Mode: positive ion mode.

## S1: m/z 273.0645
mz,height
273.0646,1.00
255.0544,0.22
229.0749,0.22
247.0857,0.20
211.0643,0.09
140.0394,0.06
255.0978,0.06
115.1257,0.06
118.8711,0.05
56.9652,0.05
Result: Precursor loses H2O to 255.0544, CO2 to 229.0749. Retention time: 1.1 min.

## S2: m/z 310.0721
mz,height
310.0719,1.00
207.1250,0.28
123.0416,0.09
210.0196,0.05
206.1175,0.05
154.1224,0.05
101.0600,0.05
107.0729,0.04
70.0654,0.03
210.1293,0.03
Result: Fragments with one fitting formula: 101.0600 C5H9O2+, 70.0654 C4H8N+. Ranked ion formulas (unconfirmed): C12H17NNaO5S+ (score 0.15, explains 76%). Retention time: 0.4 min.

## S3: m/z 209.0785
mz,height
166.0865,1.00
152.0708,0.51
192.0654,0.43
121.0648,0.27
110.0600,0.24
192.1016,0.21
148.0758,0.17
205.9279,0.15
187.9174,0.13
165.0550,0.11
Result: Composition C9H14NaO4+; not identified further. This ion alone may not settle the call. Some main peaks are unassigned, so the spectrum may be mixed. Retention time: 0.4 min.

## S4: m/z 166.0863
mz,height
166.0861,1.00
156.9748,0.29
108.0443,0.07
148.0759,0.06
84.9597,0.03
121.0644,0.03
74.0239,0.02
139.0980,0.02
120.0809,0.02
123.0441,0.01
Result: Ion C9H12NO2+, likely [M+H]+ of C9H11NO2; structure open. Retention time: 0.3 min.

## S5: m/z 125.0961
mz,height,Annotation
84.9599,1.00,
79.0545,0.95,C6H7+ loss of C2H6O
125.0962,0.77,C8H13O+ (precursor)
81.0701,0.59,C6H9+ loss of C2H4O
107.0856,0.32,C8H11+ loss of H2O
97.0649,0.28,C6H9O+ loss of C2H4
102.9704,0.23,
56.9653,0.18,
55.9349,0.15,
83.0493,0.14,C5H7O+ loss of C3H6
Result: Composition C8H13O+; not identified further. May be an in-source fragment. Estimated probability 0.97. Retention time: 1.1 min.

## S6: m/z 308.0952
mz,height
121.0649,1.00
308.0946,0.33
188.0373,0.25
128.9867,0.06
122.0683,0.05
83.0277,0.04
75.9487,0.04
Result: Ranked ion formulas (unconfirmed): C15H18NO4S+ (score 0.61, explains 64%). The first would be C15H17NO4S as [M+H]+. Under C15H18NO4S+: fragments: 188.0373 C7H10NO3S+, 121.0649 C8H9O+. Retention time: 0.6 min.

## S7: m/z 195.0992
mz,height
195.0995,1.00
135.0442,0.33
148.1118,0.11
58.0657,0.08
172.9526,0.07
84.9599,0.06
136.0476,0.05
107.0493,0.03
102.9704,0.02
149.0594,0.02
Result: Best ion formula, uncertain: C9H16NaO3+. This ion alone may not settle the call. Retention time: 0.6 min.

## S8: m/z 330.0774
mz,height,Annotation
330.0770,1.00,C15H17NNaO4S+ (precursor)
210.0197,0.42,C7H9NNaO3S+ loss of C8H8O
121.0648,0.37,C8H9O+
143.0468,0.35,C8H8NaO+ loss of C7H9NO3S
123.0443,0.25,C7H7O2+
227.1302,0.10,C15H17NO+•
300.1435,0.05,
73.0478,0.05,
93.0694,0.05,C7H9+
64.9583,0.04,
Result: Best ion formula, uncertain: C15H17NNaO4S+. Estimated probability 0.51. Retention time: 0.6 min.
Structure candidates for C15H17NO4S [M+Na]+, most likely first: 4-methoxy-N-[(4-methoxyphenyl)methyl]benzenesulfonamide, COc1ccc(CNS(=O)(=O)c2ccc(OC)cc2)cc1: 0.27; something else: 0.73

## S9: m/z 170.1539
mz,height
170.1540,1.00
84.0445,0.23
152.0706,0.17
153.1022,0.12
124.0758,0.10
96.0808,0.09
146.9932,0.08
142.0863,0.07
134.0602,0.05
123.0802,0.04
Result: Ion C10H20NO+, likely [M+H]+ of C10H19NO; structure open. Retention time: 0.4 min.

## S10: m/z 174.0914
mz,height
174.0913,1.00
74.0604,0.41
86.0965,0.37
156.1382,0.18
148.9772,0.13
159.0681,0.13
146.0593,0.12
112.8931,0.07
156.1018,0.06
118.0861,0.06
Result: Ion C11H12NO+, likely [M+H]+ of C11H11NO; structure open. Retention time: 0.6 min.

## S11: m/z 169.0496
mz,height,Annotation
123.0441,1.00,C7H7O2+ loss of CH2O2
95.0857,0.35,
140.0708,0.28,
95.0494,0.25,C6H7O+ loss of C2H2O3
69.0702,0.25,C5H9+ loss of C3O4
97.0650,0.24,C6H9O+ loss of C2O3
124.0757,0.22,
110.0602,0.21,
123.0807,0.20,
79.0545,0.20,C6H7+ loss of C2H2O4
Result: Ion C8H9O4+, likely [M+H]+ of C8H8O4; structure open. Estimated probability 0.90. Retention time: 0.7 min.

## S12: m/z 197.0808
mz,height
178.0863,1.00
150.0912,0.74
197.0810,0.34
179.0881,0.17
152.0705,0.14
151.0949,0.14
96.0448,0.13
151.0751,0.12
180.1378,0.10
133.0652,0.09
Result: Best ion formula, uncertain: C10H13O4+. Some main peaks are unassigned, so the spectrum may be mixed. Retention time: 0.5 min.

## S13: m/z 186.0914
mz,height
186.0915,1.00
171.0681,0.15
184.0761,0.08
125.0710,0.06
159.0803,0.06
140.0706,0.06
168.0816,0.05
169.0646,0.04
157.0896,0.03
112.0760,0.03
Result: Precursor loses NH3 to 169.0646, H2O to 168.0816, HCN to 159.0803. Retention time: 0.5 min.

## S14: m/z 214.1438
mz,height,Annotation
214.1438,1.00,C11H20NO3+ (precursor)
168.1391,0.13,C10H18NO+ loss of CH2O2
196.1332,0.10,C11H18NO2+ loss of H2O
88.0395,0.08,C3H6NO2+ loss of C8H14O
116.0707,0.07,C5H10NO2+ loss of C6H10O
102.0549,0.06,C4H8NO2+ loss of C7H12O
176.9379,0.05,
70.0656,0.05,C4H8N+ loss of C7H12O3
151.0751,0.04,C9H11O2+ loss of C2H9NO
58.0656,0.04,C3H8N+ loss of C8H12O3
Result: Ion C11H20NO3+, likely [M+H]+ of C11H19NO3; structure open. Estimated probability 0.70. Retention time: 0.5 min.

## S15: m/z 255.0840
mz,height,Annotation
255.0839,1.00,C10H16NaO6+ (precursor)
125.0590,0.06,C7H9O2+ loss of C3H7NaO4
96.9700,0.05,
Result: Best ion formula, uncertain: C10H16NaO6+. This ion alone may not settle the call. Estimated probability 0.86. Retention time: 0.4 min.

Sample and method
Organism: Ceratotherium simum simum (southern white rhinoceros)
Instrument: Q Exactive
Run details: method: C18 reverse phase, positive ESI, Q Exactive; sex: male; extract: methanol-water (1:1); material: feces; health: healthy
Data set: SD Zoo - Rhino fecal samples 2019
Keywords: Rhino, fecal
